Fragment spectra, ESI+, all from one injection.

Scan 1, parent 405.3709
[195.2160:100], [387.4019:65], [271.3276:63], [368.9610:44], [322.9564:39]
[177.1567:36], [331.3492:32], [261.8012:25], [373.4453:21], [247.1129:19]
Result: No confident match or formula. Eluted at 9.8 min.

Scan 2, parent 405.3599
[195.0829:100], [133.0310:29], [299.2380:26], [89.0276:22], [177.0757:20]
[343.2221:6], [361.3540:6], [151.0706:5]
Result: Composition C23H49O5+; not identified further. This scan alone may not settle the call. Some main peaks are unassigned, so the spectrum may be mixed. Eluted at 10.5 min.

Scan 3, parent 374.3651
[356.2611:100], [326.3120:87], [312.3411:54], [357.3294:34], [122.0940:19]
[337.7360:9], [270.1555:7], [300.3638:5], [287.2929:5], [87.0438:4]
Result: Best ion formula, uncertain: C22H48NO3+. This scan alone may not settle the call. Some main peaks are unassigned, so the spectrum may be mixed. Eluted at 10.8 min.

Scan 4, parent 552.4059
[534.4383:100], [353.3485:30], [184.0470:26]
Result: Best ion formula, uncertain: C28H59NO7P+. Some main peaks are unassigned, so the spectrum may be mixed. Eluted at 11.3 min.

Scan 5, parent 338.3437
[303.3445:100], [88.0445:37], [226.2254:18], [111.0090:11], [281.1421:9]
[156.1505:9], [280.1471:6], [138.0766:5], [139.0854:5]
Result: Best ion formula, uncertain: C22H44NO+. This scan alone may not settle the call. Some main peaks are unassigned, so the spectrum may be mixed. Eluted at 11.3 min.

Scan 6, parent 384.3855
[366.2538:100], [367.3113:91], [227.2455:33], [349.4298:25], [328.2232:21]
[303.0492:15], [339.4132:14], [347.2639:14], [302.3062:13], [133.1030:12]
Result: Best ion formula, uncertain: C24H50NO2+. Some main peaks are unassigned, so the spectrum may be mixed. Eluted at 11.9 min.

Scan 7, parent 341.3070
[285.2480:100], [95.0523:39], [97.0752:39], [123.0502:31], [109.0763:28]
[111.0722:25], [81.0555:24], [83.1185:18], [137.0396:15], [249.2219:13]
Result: Best ion formula, uncertain: C21H41O3+. This scan alone may not settle the call. Some main peaks are unassigned, so the spectrum may be mixed. Eluted at 12.0 min.

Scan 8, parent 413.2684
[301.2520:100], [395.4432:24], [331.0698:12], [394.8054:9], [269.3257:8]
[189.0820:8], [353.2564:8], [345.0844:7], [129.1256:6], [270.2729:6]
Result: [M+Na]+ of C24H38O4; a weak lead is Dioctyl Phthalate, CCCCCCCCOC(=O)c1ccccc1C(=O)OCCCCCCCC or something close to it. Class: Benzene and substituted derivatives. This scan alone may not settle the call. Eluted at 12.1 min.
Possible structures for C24H38O4 [M+Na]+ (probability): Dioctyl Phthalate, CCCCCCCCOC(=O)c1ccccc1C(=O)OCCCCCCCC, p=0.53; Diisooctyl phthalate, CC(C)CCCCCOC(=O)c1ccccc1C(=O)OCCCCCC(C)C, p=0.11; CCCCCCC(C)OC(=O)c1ccccc1C(=O)OC(C)CCCCCC, p=0.03; not listed, p=0.33
Annotated peaks: 301.2520 C19H34NaO+

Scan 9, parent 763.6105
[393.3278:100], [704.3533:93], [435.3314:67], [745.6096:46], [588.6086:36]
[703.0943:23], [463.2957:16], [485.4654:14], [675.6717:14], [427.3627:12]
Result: Composition C44H84NaO8+; not identified further. This ion alone may not settle the call. Eluted at 12.3 min.

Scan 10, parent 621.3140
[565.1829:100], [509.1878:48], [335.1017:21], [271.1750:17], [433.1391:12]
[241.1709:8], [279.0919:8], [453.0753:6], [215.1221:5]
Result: Composition C33H51O7P2+; not identified further. This scan alone may not settle the call. Some main peaks are unassigned, so the spectrum may be mixed. Eluted at 12.3 min.

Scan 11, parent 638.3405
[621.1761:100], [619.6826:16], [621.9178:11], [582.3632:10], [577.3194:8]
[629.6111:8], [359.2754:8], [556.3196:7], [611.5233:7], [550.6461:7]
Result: Best ion formula, uncertain: C33H54NO7P2+. This ion alone may not settle the call. Some main peaks are unassigned, so the spectrum may be mixed. Eluted at 12.4 min.

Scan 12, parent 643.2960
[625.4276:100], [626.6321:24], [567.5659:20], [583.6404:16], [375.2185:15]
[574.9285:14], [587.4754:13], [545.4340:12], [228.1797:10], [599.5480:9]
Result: Composition C33H50NaO7P2+; not identified further. This ion alone may not settle the call. Eluted at 12.4 min.

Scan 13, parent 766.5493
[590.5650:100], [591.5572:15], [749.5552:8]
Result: Best ion formula, uncertain: C41H77NNaO10+. This ion alone may not settle the call. Eluted at 13.5 min.

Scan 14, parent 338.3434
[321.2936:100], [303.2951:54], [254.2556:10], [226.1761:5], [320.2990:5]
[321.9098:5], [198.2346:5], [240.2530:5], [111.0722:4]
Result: Composition C22H44NO+; not identified further. This scan alone may not settle the call. Some main peaks are unassigned, so the spectrum may be mixed. Eluted at 13.6 min.

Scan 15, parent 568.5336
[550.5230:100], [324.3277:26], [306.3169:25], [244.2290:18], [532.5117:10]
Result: A weak lead: Cer 35:1;O3, C35H69NO4, [M+H]+. Eluted at 13.7 min.
Annotated peaks: 550.5230 C35H68NO3+ loss of H2O; 532.5117 C35H66NO2+ loss of 2 H2O; 324.3277 C21H42NO+; 306.3169 C21H40N+; 244.2290 C14H30NO2+

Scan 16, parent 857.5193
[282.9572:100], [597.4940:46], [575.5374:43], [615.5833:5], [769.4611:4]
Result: Composition C43H79NaO13P+; not identified further. This scan alone may not settle the call. Eluted at 15.0 min.

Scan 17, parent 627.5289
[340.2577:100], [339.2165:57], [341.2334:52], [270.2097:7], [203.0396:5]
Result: Best ion formula, uncertain: C41H69O4+. The selected precursor is its M+2 isotope peak. Eluted at 15.4 min.

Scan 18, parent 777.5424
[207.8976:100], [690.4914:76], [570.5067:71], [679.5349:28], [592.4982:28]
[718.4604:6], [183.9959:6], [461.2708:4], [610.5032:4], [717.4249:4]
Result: Best ion formula, uncertain: C40H78N2O10P+. Eluted at 16.1 min.

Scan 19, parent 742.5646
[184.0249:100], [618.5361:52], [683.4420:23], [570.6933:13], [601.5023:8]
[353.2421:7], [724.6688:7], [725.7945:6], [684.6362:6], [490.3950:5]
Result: Candidate ion formulas, none certain: C45H76NO7+ 0.18. Eluted at 16.2 min.

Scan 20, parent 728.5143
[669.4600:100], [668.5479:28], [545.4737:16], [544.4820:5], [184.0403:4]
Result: Best ion formula, uncertain: C38H74NNaO8P+. The selected precursor is its M+2 isotope peak. Eluted at 16.5 min.

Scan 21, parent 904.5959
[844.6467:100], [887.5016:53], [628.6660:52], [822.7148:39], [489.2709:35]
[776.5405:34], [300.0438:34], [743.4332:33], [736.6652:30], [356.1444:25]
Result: Best ion formula, uncertain: C47H87NO13P+. Eluted at 17.2 min.

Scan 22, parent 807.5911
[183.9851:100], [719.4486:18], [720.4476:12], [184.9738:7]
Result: Best ion formula, uncertain: C42H84N2O10P+. This scan alone may not settle the call. Eluted at 17.2 min.

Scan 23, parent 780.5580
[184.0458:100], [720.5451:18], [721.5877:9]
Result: Best ion formula, uncertain: C44H79NO8P+. Eluted at 17.7 min.

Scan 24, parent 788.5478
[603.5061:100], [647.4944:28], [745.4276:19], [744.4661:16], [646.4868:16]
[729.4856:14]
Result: Best ion formula, uncertain: C42H79NO10P+. Eluted at 18.3 min.
Annotated peaks: 647.4944 C39H67O7+; 646.4868 C35H69NO7P+; 603.5061 C41H65NO2+•

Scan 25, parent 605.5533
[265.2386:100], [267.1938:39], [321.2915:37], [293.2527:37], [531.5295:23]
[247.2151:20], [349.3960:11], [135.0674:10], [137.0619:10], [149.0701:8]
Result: Best ion formula, uncertain: C39H73O4+. This scan alone may not settle the call. Some main peaks are unassigned, so the spectrum may be mixed. Eluted at 18.7 min.

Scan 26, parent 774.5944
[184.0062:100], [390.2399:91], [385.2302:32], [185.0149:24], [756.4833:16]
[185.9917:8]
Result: Best ion formula, uncertain: C46H80NO8+. This scan alone may not settle the call. Some main peaks are unassigned, so the spectrum may be mixed. Eluted at 19.9 min.

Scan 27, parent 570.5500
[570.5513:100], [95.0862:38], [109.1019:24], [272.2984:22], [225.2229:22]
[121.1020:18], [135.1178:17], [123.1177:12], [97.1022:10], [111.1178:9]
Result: Low-mass fragments fit 135.1178 C10H15+, 123.1177 C9H15+, 121.1020 C9H13+, 111.1178 C8H15+, 109.1019 C8H13+, 97.1022 C7H13+, 95.0862 C7H11+. Eluted at 20.0 min.

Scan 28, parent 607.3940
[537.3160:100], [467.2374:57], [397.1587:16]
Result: C38H56O4P+; most likely C38H55O4P as [M+H]+. No structure assigned. Eluted at 20.1 min.
Possible structures for C38H55O4P [M+H]+ (probability): CCC(C)(C)c1ccc(OP(=O)(Oc2ccccc2)Oc2ccc(C(C)(C)CC)cc2C(C)(C)CC)c(C(C)(C)CC)c1 (in silico), p=0.10; CCC(C)(C)c1ccc(OP(=O)(Oc2ccc(C(C)(C)CC)cc2)Oc2ccc(C(C)(C)CC)cc2C(C)(C)CC)cc1 (in silico), p=0.06; not listed, p=0.84
Annotated peaks: 537.3160 C33H46O4P+ loss of C5H10; 467.2374 C28H36O4P+; 397.1587 C23H26O4P+

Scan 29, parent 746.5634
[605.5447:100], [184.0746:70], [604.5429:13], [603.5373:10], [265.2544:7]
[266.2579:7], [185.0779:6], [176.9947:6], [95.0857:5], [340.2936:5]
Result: Losses from the precursor: C2H8NO4P to 605.5447. Low-mass fragments fit 95.0857 C7H11+. Eluted at 21.3 min.

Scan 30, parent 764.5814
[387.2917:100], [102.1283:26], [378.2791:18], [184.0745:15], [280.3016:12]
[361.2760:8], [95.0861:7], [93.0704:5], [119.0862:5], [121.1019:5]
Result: Low-mass fragments fit 119.0862 C9H11+, 102.1283 C6H16N+, 95.0861 C7H11+, 93.0704 C7H9+. Eluted at 21.4 min.

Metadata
Organism: Homo sapiens
Acquired on: LTQ Orbitrap Velos
Strain: HEK293T
Treatment: viral protein NSP7 plasmid
Material: cells
Time: 48 h
Dataset: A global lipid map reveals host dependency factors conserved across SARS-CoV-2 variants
